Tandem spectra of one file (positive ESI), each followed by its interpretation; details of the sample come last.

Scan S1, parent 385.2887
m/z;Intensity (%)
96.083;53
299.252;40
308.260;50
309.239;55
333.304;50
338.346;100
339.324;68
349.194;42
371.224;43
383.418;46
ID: Unknown. Retention time: 29.4 min.

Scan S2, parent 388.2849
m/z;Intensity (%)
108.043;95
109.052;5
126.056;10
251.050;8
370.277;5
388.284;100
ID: Tentative formulas, best first: C19H38N3O5+ 0.30. Retention time: 29.6 min.

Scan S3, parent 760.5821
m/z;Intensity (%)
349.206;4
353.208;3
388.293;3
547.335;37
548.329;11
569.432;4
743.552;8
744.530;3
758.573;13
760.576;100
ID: Losses from the precursor: NH3 to 743.552. Retention time: 29.6 min.

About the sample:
Listed for the study as a whole: Salinispora, Pseudomonas stutzeri, Pseudomonas plecoglossicida, Bacillus velezensis
MS platform: micrOTOF-Q II
Preparation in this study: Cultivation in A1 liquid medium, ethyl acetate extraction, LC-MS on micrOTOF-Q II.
Medium: A1 liquid medium
Extract: ethyl acetate
Material: culture extract
Dataset: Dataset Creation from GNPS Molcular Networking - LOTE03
